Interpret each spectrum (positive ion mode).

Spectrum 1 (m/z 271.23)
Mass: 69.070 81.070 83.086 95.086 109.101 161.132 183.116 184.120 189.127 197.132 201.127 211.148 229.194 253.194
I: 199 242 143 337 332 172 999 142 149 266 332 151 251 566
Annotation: No confident formula. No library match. Retention time: 44.9 min.

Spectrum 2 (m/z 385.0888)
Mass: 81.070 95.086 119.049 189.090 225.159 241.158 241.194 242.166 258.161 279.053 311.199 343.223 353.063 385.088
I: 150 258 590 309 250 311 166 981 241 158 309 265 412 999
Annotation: By mass alone: 95.086 C7H11+. No confident formula. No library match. Retention time: 45.0 min.

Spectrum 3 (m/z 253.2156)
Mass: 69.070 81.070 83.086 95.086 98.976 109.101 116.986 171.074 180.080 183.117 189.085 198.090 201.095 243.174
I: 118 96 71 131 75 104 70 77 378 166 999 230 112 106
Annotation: By mass alone: 109.101 C8H13+, 95.086 C7H11+. No confident formula. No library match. Retention time: 45.0 min.

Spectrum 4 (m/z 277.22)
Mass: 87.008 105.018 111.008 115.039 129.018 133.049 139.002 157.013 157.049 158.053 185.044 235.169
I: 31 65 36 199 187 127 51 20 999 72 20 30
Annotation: No confident formula. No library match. Retention time: 45.0 min.

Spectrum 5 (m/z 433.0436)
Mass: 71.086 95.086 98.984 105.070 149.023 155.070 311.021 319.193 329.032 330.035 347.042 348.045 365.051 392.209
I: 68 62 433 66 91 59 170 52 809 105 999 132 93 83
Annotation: By mass alone: 149.023 C8H5O3+, 105.070 C8H9+, 95.086 C7H11+. No confident formula. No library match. Retention time: 45.1 min.

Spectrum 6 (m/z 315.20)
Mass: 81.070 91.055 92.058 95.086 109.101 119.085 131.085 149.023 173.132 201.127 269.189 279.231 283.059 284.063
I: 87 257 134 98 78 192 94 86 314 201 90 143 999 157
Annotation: By mass alone: 109.101 C8H13+, 95.086 C7H11+, 91.055 C7H7+. No confident formula. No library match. Retention time: 45.0 min.

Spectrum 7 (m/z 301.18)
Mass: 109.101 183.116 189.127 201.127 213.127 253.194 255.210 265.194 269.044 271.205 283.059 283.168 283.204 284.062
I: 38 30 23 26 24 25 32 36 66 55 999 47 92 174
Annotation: Likely metal adduct ion. Estimated probability 0.51. Retention time: 44.8 min.

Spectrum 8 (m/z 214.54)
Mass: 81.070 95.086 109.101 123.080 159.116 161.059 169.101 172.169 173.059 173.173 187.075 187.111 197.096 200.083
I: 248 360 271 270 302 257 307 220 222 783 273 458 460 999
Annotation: No confident formula. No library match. Retention time: 45.1 min.

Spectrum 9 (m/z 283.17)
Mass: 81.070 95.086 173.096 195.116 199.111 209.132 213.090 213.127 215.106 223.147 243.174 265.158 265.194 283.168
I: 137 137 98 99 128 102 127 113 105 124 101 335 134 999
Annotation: By mass alone: 95.086 C7H11+. No confident formula. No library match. Retention time: 44.8 min.

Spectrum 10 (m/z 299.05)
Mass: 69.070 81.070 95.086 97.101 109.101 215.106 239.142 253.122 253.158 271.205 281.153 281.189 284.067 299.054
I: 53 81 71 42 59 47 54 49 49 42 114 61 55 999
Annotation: By mass alone: 97.101 C7H13+, 95.086 C7H11+. No confident formula. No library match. Retention time: 45.0 min.

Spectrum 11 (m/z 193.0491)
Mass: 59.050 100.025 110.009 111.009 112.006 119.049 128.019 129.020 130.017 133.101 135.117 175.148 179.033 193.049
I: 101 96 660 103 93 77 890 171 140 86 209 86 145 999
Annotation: No confident formula. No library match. Retention time: 45.1 min.

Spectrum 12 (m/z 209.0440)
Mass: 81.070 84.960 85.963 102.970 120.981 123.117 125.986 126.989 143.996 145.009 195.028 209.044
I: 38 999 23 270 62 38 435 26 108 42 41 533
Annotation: Likely inorganic or metal-containing ion. Estimated probability 0.80. Retention time: 45.1 min.

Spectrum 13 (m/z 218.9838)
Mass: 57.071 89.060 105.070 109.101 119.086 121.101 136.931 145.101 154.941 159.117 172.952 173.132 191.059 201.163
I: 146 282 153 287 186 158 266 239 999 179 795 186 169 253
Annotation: No confident formula. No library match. Retention time: 44.9 min.

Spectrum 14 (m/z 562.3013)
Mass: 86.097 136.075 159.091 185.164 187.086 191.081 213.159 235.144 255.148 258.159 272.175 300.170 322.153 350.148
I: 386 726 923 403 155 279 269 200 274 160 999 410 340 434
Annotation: By mass alone: 159.091 C10H11N2+, 136.075 C8H10NO+, 86.097 C5H12N+. No confident formula. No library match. Retention time: 44.9 min.

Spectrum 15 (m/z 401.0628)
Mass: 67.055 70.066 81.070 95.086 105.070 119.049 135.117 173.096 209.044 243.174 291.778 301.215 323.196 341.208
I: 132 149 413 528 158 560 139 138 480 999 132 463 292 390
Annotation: By mass alone: 135.117 C10H15+, 105.070 C8H9+, 95.086 C7H11+. No confident formula. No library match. Retention time: 44.7 min.

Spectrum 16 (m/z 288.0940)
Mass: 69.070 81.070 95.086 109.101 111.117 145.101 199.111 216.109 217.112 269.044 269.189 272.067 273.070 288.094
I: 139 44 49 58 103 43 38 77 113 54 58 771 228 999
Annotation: By mass alone: 109.101 C8H13+, 95.086 C7H11+. No confident formula. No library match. Retention time: 45.1 min.

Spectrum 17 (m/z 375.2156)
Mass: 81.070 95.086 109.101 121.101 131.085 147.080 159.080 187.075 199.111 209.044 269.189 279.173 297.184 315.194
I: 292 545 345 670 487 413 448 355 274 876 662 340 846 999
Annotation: By mass alone: 147.080 C10H11O+, 131.085 C10H11+, 95.086 C7H11+. No confident formula. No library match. Retention time: 44.9 min.

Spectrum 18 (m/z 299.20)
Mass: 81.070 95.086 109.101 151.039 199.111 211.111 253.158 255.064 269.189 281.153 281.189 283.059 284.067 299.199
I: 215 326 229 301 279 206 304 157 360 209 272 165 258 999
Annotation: By mass alone: 109.101 C8H13+, 95.086 C7H11+. No confident formula. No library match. Retention time: 44.7 min.

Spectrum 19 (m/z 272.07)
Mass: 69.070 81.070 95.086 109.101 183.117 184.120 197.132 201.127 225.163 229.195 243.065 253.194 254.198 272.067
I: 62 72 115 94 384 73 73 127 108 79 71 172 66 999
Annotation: By mass alone: 109.101 C8H13+, 95.086 C7H11+. No confident formula. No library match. Retention time: 45.1 min.

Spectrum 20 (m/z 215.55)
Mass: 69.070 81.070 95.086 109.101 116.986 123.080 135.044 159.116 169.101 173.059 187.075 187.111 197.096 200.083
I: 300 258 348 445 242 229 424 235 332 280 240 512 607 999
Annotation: No confident formula. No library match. Retention time: 45.1 min.

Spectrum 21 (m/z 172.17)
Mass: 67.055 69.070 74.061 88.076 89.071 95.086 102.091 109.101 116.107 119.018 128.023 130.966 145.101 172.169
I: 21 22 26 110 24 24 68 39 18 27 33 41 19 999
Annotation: By mass alone: 116.107 C6H14NO+, 102.091 C5H12NO+, 88.076 C4H10NO+. No confident formula. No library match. Retention time: 44.8 min.

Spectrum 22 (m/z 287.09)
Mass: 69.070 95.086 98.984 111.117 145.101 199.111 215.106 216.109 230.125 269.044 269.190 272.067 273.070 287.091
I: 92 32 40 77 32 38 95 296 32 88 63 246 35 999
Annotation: By mass alone: 145.101 C11H13+, 95.086 C7H11+. No confident formula. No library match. Retention time: 45.0 min.

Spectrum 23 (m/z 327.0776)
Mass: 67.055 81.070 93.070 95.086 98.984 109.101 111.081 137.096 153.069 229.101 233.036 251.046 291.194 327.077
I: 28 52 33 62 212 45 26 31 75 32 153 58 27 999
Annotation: By mass alone: 109.101 C8H13+, 95.086 C7H11+, 93.070 C7H9+. No confident formula. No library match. Retention time: 45.0 min.

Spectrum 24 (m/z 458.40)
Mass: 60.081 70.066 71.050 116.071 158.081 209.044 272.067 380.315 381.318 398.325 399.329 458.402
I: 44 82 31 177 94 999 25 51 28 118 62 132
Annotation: By mass alone: 158.081 C7H12NO3+, 116.071 C5H10NO2+. No confident formula. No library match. Retention time: 44.8 min.

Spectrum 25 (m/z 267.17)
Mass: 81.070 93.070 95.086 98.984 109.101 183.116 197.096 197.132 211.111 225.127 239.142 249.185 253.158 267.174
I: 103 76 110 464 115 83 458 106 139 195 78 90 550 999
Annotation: By mass alone: 109.101 C8H13+, 95.086 C7H11+, 93.070 C7H9+. No confident formula. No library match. Retention time: 44.8 min.

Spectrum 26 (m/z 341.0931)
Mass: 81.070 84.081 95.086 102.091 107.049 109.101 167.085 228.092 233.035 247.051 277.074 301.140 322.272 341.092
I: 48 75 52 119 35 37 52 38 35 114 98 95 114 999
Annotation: By mass alone: 102.091 C5H12NO+, 95.086 C7H11+, 84.081 C5H10N+. No confident formula. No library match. Retention time: 45.0 min.

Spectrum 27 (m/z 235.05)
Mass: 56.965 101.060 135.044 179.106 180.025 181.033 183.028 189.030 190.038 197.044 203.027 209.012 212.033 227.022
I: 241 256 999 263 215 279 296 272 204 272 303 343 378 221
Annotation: By mass alone: 101.060 C5H9O2+. No confident formula. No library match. Retention time: 45.1 min.

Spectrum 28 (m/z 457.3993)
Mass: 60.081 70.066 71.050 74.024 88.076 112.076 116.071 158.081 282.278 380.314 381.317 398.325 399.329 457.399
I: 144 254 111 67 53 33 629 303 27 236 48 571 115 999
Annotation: By mass alone: 158.081 C7H12NO3+, 116.071 C5H10NO2+, 88.076 C4H10NO+. No confident formula. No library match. Retention time: 45.1 min.

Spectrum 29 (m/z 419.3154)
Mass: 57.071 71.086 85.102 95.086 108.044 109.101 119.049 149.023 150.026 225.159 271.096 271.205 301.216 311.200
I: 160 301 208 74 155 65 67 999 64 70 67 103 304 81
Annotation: By mass alone: 109.101 C8H13+, 108.044 C6H6NO+, 95.086 C7H11+. No confident formula. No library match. Retention time: 44.9 min.

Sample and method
Organism or sample type: Aspergillus wentii
Mass spectrometer: Q Exactive
Study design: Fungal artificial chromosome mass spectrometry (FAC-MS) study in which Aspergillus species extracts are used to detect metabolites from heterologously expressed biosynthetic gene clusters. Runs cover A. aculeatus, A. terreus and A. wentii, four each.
Title: FAC-MS A terreus
